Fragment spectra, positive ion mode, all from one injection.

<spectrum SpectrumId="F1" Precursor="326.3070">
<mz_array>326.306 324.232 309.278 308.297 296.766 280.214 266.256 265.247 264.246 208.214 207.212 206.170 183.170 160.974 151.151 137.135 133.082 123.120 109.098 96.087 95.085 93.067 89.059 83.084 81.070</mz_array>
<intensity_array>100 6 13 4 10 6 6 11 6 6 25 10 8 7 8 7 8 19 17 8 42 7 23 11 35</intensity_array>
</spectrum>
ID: The ion is C20H40NO2+. Retention 331 s.

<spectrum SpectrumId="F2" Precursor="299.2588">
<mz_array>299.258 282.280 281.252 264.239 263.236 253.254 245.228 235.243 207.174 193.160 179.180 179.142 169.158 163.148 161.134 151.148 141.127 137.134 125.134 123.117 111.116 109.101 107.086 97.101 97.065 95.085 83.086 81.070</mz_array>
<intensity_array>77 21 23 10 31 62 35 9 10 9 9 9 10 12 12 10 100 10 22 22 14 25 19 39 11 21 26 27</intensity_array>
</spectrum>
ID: C18H35O3+; most likely C18H34O3 as [M+H]+. No structure assigned. Retention 314 s.
Chance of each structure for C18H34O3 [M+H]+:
  0.26 10-Oxooctadecanoic acid, CCCCCCCCC(=O)CCCCCCCCC(=O)O
  0.05 FA 18:1+1O, CCCCCCCCC1OC1CCCCCCCC(=O)O
  0.69 not listed
Peaks:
  299.258: C18H35O3+ precursor
  263.236: C18H31O+ (2 H2O lost)
  169.158: C11H21O+
  163.148: C12H19+
  151.148: C11H19+
  141.127: C9H17O+
  123.117: C9H15+
  111.116: C8H15+
  109.101: C8H13+
  107.086: C8H11+
  97.101: C7H13+
  97.065: C6H9O+
  95.085: C7H11+
  83.086: C6H11+
  81.070: C6H9+

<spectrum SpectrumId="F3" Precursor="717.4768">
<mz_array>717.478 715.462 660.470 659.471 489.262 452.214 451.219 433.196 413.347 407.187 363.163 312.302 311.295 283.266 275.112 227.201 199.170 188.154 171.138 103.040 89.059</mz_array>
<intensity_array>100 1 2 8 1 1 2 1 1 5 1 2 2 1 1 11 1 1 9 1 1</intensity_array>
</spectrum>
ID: Tentatively CCCCCCCCCCCCCCCCCC(=O)OCCOCCOCCOCCOCCOCCOCCOCCOCC(=O)O or a related isomer (C36H70O12, [M+Na]+). A better scan would help confirm this. Retention 385 s.
Chance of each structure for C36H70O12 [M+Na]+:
  0.55 CCCCCCCCCCCCCCCCCC(=O)OCCOCCOCCOCCOCCOCCOCCOCCOCC(=O)O
  0.45 not listed
Peaks:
  717.478: C36H70NaO12+ precursor
  451.219: C20H35O11+
  407.187: C16H32NaO10+
  311.295: C20H39O2+
  275.112: C12H19O7+
  227.201: C14H27O2+
  199.170: C12H23O2+
  171.138: C10H19O2+
  89.059: C4H9O2+

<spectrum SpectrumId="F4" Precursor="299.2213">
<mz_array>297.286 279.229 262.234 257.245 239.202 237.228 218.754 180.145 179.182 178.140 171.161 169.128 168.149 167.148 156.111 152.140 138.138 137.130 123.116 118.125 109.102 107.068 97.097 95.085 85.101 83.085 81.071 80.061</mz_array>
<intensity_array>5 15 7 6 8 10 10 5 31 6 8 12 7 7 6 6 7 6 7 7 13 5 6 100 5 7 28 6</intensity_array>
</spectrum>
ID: Best ion formula, uncertain: C17H31O4+. Retention 292 s.
Peaks:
  123.116: C9H15+
  109.102: C8H13+
  95.085: C7H11+
  85.101: C6H13+
  83.085: C6H11+

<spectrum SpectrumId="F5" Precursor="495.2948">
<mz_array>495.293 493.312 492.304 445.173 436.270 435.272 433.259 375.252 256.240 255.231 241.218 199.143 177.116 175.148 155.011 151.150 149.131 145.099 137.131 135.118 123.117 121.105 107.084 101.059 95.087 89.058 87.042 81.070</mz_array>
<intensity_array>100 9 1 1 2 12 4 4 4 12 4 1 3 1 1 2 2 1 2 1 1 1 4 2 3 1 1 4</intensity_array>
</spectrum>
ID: Best ion formula, uncertain: C27H43O8+. Retention 296 s.
Peaks:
  495.293: C27H43O8+ precursor
  435.272: C25H39O6+ (C2H4O2 lost)
  433.259: C25H37O6+ (C2H6O2 lost)
  375.252: C23H35O4+
  255.231: C16H31O2+
  175.148: C13H19+
  149.131: C11H17+
  123.117: C9H15+
  107.084: C8H11+
  101.059: C5H9O2+
  81.070: C6H9+

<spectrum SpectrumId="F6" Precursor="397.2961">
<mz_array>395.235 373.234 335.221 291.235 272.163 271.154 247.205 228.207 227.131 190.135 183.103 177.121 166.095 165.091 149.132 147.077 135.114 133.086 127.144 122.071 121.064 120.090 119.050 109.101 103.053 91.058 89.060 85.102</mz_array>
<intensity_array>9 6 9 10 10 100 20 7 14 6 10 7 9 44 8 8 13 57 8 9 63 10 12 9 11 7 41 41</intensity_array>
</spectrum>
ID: Tentatively CCCCCCC(C)(C)c1ccc(OCCOCCOCCOCCO)cc1 or a related isomer (C23H40O5, [M+H]+). Retention 292 s.
Chance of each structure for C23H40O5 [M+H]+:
  0.38 CCCCCCC(C)(C)c1ccc(OCCOCCOCCOCCO)cc1
  0.05 CCCC(C)(CC(C)C)c1ccc(OCCOCCOCCOCCO)cc1
  0.04 CCC(C)CCC(CC)c1ccc(OCCOCCOCCOCCO)cc1
  0.53 not listed
Peaks:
  335.221: C20H31O4+ (C3H10O lost)
  271.154: C14H23O5+
  247.205: C17H27O+
  165.091: C10H13O2+
  149.132: C11H17+
  121.064: C8H9O+
  109.101: C8H13+
  103.053: C8H7+
  85.102: C6H13+

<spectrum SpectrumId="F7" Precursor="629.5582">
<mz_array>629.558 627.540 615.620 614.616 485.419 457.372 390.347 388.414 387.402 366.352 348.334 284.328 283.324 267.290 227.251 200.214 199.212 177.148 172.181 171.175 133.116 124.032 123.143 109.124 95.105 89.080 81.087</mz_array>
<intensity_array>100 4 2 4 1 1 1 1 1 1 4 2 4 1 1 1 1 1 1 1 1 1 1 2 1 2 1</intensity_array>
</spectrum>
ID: Fragments with one fitting formula: 172.181 C9H22N3+, 171.175 C11H23O+. Formula: undetermined. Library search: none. Retention 364 s.

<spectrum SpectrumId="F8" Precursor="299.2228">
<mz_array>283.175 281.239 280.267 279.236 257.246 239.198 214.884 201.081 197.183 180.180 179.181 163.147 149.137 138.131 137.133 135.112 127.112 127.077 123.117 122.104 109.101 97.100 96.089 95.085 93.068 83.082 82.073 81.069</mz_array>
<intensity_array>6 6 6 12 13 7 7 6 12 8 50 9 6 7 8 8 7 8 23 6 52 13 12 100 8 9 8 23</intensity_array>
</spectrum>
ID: Best ion formula, uncertain: C17H31O4+. A better scan would help confirm this. Retention 291 s.
Peaks:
  163.147: C12H19+
  127.112: C8H15O+
  123.117: C9H15+
  109.101: C8H13+
  97.100: C7H13+
  95.085: C7H11+
  81.069: C6H9+

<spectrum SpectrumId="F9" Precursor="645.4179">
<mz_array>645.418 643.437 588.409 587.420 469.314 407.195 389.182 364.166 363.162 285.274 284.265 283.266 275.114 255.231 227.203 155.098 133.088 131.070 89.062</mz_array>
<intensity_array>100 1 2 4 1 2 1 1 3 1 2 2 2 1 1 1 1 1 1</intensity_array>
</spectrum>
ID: The ion is C32H62NaO11+. A better scan would help confirm this. Retention 351 s.

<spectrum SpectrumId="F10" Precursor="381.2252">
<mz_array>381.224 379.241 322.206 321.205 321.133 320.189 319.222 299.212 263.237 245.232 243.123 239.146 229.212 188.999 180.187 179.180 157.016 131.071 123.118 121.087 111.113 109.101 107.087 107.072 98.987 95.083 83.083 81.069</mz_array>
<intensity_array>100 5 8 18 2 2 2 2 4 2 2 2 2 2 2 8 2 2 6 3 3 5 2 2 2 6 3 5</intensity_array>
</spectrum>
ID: Best ion formula, uncertain: C19H34NaO6+. Retention 292 s.

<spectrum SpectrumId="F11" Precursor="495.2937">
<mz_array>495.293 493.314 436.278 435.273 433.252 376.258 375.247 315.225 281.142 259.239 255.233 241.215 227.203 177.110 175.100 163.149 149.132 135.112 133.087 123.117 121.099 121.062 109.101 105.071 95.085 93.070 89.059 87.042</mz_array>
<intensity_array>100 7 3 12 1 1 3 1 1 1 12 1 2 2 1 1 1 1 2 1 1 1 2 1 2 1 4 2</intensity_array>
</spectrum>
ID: Best ion formula, uncertain: C25H44NaO8+. A better scan would help confirm this. Retention 297 s.
Peaks:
  495.293: C25H44NaO8+ precursor
  375.247: C21H36NaO4+
  255.233: C16H31O2+
  241.215: C15H29O2+
  163.149: C12H19+
  149.132: C11H17+
  123.117: C9H15+
  121.062: C6H10NaO+
  109.101: C8H13+
  95.085: C7H11+
  93.070: C7H9+
  89.059: C4H9O2+

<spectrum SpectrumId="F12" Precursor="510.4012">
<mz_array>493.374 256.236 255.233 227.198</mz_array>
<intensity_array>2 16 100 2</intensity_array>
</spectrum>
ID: Tentatively CCCCCCCCCCCCCC(=O)OCCOCCOCCOCCOCCOCCO or a related isomer (C26H52O8, [M+NH4]+). Likely class: Fatty Acyls. Retention 317 s.
Chance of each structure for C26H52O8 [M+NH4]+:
  0.59 CCCCCCCCCCCCCC(=O)OCCOCCOCCOCCOCCOCCO
  0.41 not listed
Peaks:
  255.233: C16H31O2+

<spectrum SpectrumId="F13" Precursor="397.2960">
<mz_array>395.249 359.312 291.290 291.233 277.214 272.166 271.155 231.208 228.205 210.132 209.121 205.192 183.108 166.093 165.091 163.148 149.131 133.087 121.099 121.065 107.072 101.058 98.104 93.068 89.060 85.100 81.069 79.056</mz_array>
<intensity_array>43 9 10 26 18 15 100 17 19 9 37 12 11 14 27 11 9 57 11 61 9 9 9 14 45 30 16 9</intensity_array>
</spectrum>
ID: Best ion formula, uncertain: C23H41O5+. Retention 293 s.
Peaks:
  291.233: C19H31O2+
  277.214: C18H29O2+
  271.155: C14H23O5+
  165.091: C10H13O2+
  163.148: C12H19+
  149.131: C11H17+
  121.065: C8H9O+
  85.100: C6H13+
  81.069: C6H9+

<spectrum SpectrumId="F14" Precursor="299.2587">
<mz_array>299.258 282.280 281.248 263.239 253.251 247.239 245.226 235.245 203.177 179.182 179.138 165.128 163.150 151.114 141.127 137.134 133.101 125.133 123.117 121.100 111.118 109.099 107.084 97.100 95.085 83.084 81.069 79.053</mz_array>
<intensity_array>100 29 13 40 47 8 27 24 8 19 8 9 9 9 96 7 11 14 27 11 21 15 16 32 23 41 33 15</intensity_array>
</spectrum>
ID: C18H35O3+; most likely C18H34O3 as [M+H]+. No structure assigned. Retention 315 s.
Chance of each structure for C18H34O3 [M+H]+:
  0.26 10-Oxooctadecanoic acid, CCCCCCCCC(=O)CCCCCCCCC(=O)O
  0.05 FA 18:1+1O, CCCCCCCCC1OC1CCCCCCCC(=O)O
  0.69 not listed
Peaks:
  299.258: C18H35O3+ precursor
  281.248: C18H33O2+ (H2O lost)
  253.251: C17H33O+ (CH2O2 lost)
  245.226: C18H29+ (3 H2O lost)
  141.127: C9H17O+
  133.101: C10H13+
  125.133: C9H17+
  123.117: C9H15+
  97.100: C7H13+
  95.085: C7H11+
  81.069: C6H9+
  79.053: C6H7+

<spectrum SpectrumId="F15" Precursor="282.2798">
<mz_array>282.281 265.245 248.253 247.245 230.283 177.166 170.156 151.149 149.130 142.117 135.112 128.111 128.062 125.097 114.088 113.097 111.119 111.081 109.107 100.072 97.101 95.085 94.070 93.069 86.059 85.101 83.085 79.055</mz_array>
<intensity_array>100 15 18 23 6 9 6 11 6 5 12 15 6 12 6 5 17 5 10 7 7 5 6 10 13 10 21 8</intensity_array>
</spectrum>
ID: Fragments with one fitting formula: 151.149 C11H19+, 113.097 C7H13O+, 111.081 C7H11O+, 97.101 C7H13+, 95.085 C7H11+, 86.059 C4H8NO+, 85.101 C6H13+, 83.085 C6H11+, 79.055 C6H7+. Formula: undetermined. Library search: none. Retention 359 s.

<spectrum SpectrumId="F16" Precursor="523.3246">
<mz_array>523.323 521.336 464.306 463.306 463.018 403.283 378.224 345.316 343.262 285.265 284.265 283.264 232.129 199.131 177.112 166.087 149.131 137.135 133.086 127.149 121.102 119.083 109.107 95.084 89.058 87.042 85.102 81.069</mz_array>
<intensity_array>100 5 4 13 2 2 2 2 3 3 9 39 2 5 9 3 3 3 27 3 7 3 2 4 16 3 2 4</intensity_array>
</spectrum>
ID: Best ion formula, uncertain: C27H48NaO8+. A better scan would help confirm this. Retention 332 s.
Chance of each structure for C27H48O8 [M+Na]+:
  0.24 2,3-diacetyloxypropyl 12-acetyloxyoctadecanoate, CCCCCCC(CCCCCCCCCCC(=O)OCC(COC(C)=O)OC(C)=O)OC(C)=O
  0.76 not listed
Peaks:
  523.323: C27H48NaO8+ precursor
  463.306: C27H43O6+ (H5NaO2 lost)
  345.316: C24H41O+
  343.262: C21H36NaO2+
  283.264: C18H35O2+
  199.131: C9H20NaO3+
  127.149: C9H19+
  121.102: C9H13+
  85.102: C6H13+

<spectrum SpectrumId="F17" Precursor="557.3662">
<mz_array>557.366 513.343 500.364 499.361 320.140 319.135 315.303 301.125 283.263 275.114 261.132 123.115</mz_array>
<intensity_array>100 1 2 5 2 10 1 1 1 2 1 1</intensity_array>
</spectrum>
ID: Likely CCCCCCCCCCCCCCCC(=O)OCCOCCOCCOCCOCCOCC(=O)O or a close isomer (C28H54O9, [M+Na]+). Likely class: Carboxylic acids and derivatives. Retention 358 s.
Chance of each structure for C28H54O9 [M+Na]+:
  0.74 CCCCCCCCCCCCCCCC(=O)OCCOCCOCCOCCOCCOCC(=O)O
  0.26 not listed
Peaks:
  557.366: C28H54NaO9+ precursor
  319.135: C12H24NaO8+
  301.125: C12H22NaO7+
  283.263: C18H35O2+
  275.114: C12H19O7+
  261.132: C12H21O6+

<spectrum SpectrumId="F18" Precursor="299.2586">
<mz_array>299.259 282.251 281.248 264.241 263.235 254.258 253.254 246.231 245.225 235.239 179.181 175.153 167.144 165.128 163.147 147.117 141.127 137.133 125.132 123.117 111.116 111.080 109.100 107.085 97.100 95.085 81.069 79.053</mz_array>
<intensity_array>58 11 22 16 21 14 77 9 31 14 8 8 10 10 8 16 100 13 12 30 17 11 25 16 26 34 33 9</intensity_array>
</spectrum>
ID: C18H35O3+; most likely C18H34O3 as [M+H]+. No structure assigned. Retention 313 s.
Chance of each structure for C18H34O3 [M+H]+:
  0.26 10-Oxooctadecanoic acid, CCCCCCCCC(=O)CCCCCCCCC(=O)O
  0.05 FA 18:1+1O, CCCCCCCCC1OC1CCCCCCCC(=O)O
  0.69 not listed
Peaks:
  299.259: C18H35O3+ precursor
  281.248: C18H33O2+ (H2O lost)
  263.235: C18H31O+ (2 H2O lost)
  245.225: C18H29+ (3 H2O lost)
  167.144: C11H19O+
  163.147: C12H19+
  147.117: C11H15+
  141.127: C9H17O+
  137.133: C10H17+
  125.132: C9H17+
  123.117: C9H15+
  111.116: C8H15+
  111.080: C7H11O+
  107.085: C8H11+
  97.100: C7H13+
  95.085: C7H11+
  81.069: C6H9+
  79.053: C6H7+

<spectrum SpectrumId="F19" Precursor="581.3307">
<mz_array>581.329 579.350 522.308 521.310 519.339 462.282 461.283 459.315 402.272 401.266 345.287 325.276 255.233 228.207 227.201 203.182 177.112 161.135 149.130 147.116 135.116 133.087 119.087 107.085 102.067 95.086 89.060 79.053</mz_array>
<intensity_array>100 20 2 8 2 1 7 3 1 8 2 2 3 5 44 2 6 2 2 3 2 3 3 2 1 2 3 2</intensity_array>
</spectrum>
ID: Best ion formula, uncertain: C26H54NaO10S+. This spectrum alone may not be enough to confirm it. Retention 297 s.
Chance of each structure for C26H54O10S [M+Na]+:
  0.35 CCCCCCCCCCCCCCOCCOCCOCCOCCOCCOCCOS(=O)(=O)O
  0.65 not listed
Peaks:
  581.329: C26H54NaO10S+ precursor
  521.310: C24H50NaO8S+ (C2H4O2 lost)
  459.315: C25H47O5S+
  255.233: C16H31O2+
  227.201: C14H27O2+
  203.182: C12H27S+
  177.112: C8H17O4+
  161.135: C9H21S+
  147.116: C11H15+
  135.116: C10H15+
  107.085: C8H11+
  95.086: C7H11+
  89.060: C4H9O2+
  79.053: C6H7+

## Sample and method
Organism or sample type: Homo sapiens
Acquired on: maXis
Material: feces (swab extract)
Extract: 90% ethanol
Study: AMG 500 09202016
